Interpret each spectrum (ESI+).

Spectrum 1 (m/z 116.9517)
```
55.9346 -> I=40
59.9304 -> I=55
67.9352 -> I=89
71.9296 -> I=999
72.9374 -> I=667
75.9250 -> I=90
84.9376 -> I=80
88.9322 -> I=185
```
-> Likely inorganic or metal-containing ion.

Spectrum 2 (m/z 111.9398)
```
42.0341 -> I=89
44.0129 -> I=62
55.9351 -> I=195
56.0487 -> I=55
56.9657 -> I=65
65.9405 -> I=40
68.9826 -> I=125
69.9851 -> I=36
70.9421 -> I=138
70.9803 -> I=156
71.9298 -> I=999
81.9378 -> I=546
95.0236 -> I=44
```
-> Likely inorganic or metal-containing ion.

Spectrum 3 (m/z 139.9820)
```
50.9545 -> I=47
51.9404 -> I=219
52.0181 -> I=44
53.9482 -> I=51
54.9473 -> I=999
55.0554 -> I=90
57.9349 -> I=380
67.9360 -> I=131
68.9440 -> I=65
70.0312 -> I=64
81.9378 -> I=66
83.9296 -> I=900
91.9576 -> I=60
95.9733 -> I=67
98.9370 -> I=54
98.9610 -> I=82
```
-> Likely inorganic or metal-containing ion.

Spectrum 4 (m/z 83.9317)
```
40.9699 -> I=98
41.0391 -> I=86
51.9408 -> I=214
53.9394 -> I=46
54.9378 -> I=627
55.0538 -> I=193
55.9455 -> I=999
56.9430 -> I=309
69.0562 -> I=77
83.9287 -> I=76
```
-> Likely inorganic or metal-containing ion.

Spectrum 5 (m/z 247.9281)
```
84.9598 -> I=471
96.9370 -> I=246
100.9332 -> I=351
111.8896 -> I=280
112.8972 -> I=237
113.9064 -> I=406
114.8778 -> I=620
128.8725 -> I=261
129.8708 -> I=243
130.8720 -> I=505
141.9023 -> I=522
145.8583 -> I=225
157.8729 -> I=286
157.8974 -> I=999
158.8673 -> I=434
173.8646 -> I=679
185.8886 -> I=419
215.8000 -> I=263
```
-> Likely inorganic or metal-containing ion.

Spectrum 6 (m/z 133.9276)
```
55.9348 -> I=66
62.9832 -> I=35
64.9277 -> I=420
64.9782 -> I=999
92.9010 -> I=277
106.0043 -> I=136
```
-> Likely inorganic or metal-containing ion.

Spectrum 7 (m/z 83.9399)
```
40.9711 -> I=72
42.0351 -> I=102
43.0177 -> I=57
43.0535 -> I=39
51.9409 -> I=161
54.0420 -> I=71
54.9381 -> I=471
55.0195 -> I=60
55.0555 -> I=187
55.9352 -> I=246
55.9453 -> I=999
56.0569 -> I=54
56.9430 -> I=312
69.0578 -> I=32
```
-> Likely inorganic or metal-containing ion.

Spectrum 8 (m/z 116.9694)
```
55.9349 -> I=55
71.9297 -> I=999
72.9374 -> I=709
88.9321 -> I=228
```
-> Likely inorganic or metal-containing ion.

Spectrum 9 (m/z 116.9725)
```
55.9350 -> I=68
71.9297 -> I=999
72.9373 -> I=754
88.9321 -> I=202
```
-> Likely inorganic or metal-containing ion.

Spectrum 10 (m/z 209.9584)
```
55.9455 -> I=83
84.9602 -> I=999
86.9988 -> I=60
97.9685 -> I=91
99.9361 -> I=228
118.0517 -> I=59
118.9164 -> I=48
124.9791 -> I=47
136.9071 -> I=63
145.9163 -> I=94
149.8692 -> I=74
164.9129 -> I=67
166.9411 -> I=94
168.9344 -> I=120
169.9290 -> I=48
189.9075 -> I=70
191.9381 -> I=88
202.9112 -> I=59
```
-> Likely inorganic or metal-containing ion.

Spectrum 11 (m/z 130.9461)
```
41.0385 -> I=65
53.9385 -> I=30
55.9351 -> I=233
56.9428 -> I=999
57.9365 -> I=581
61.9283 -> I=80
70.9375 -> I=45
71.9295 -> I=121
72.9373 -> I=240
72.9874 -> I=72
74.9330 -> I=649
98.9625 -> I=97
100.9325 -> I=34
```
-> Likely inorganic or metal-containing ion.

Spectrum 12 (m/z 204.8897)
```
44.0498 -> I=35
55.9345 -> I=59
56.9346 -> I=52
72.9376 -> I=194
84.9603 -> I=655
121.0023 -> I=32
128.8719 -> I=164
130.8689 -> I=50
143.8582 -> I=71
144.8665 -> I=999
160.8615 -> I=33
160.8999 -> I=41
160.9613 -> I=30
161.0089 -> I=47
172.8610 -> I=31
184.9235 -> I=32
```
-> Likely inorganic or metal-containing ion.

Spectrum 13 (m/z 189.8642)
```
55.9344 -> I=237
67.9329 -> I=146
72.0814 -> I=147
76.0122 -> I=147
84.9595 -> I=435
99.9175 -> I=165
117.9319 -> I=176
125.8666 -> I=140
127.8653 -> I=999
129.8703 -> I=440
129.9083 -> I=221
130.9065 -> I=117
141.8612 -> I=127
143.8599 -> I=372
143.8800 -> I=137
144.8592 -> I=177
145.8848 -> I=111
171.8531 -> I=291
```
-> Likely inorganic or metal-containing ion.

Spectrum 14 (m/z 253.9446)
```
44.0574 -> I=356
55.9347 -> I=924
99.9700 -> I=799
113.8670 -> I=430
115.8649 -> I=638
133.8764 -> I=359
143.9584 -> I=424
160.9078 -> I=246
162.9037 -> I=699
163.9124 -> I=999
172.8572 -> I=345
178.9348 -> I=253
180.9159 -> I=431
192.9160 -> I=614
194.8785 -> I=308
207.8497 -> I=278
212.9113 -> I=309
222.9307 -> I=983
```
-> Likely inorganic or metal-containing ion.

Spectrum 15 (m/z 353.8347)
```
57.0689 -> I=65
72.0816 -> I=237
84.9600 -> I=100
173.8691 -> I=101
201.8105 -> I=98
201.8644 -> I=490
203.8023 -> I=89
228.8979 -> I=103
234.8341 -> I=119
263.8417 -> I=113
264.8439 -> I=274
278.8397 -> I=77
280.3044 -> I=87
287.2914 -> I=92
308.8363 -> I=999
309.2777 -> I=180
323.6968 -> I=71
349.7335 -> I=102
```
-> Ion formula probably C5H2BrNNaO7S2+.

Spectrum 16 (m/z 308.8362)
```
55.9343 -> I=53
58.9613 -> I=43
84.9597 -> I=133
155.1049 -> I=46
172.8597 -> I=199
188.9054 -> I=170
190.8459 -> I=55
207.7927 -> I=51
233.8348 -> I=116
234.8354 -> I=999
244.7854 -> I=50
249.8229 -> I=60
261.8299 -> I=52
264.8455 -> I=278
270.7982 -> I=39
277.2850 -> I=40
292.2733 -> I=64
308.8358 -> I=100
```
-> Likely inorganic or metal-containing ion.

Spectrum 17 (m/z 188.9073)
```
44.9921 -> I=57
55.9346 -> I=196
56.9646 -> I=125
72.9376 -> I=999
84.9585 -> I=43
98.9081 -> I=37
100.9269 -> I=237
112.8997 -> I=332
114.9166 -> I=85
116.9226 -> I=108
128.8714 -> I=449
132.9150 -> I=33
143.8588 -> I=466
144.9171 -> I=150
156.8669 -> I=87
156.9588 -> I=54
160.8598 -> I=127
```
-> Likely inorganic or metal-containing ion.

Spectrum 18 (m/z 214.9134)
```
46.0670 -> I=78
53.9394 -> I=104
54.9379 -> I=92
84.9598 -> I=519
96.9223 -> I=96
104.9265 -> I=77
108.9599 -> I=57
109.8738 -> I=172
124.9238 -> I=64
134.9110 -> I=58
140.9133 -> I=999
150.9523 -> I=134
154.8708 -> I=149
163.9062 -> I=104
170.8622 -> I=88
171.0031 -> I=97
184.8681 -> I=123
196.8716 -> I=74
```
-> Likely inorganic or metal-containing ion.

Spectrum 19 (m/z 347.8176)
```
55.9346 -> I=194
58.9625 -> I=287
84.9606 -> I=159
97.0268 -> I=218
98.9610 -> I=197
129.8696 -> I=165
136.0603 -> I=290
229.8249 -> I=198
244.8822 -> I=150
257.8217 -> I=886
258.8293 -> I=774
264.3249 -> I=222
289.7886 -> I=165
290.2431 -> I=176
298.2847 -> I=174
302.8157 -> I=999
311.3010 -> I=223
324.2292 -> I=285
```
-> Likely inorganic or metal-containing ion.

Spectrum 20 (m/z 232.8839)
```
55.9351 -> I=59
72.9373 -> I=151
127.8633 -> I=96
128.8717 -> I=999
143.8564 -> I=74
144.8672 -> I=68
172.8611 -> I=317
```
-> Likely inorganic or metal-containing ion.

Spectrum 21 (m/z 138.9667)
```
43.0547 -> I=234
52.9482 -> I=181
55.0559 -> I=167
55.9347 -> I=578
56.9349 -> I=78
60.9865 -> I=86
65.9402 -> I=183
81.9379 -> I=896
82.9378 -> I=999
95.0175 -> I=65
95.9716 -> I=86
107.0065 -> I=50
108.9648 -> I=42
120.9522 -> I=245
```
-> Likely inorganic or metal-containing ion.

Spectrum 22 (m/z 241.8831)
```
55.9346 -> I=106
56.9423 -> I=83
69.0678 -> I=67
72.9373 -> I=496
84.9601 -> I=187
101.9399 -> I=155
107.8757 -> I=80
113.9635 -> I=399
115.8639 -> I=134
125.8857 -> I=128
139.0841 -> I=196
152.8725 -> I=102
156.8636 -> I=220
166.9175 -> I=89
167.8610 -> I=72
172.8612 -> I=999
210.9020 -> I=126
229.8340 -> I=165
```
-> Likely inorganic or metal-containing ion.

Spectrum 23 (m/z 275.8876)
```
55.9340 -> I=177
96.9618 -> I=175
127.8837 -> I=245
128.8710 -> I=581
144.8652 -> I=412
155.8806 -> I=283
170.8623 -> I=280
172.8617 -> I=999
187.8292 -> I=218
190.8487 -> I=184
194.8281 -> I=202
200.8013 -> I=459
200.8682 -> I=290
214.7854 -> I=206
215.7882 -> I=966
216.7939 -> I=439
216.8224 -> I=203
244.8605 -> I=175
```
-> Likely inorganic or metal-containing ion.

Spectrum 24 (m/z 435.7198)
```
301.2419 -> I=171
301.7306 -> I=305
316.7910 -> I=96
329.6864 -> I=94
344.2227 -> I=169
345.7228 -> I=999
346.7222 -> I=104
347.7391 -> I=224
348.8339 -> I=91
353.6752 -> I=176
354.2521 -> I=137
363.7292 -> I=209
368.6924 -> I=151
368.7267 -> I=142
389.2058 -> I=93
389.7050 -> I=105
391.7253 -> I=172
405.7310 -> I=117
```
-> Likely inorganic or metal-containing ion.

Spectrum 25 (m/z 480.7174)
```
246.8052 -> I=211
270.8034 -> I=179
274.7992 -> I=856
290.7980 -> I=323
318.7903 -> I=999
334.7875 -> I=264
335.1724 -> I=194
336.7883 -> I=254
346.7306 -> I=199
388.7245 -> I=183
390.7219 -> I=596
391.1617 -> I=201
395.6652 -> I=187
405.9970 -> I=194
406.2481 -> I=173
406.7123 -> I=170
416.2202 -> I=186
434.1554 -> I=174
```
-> Likely inorganic or metal-containing ion.

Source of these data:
Sample origin: Homo sapiens
Instrument: 6545 Q-TOF LC/MS
Study: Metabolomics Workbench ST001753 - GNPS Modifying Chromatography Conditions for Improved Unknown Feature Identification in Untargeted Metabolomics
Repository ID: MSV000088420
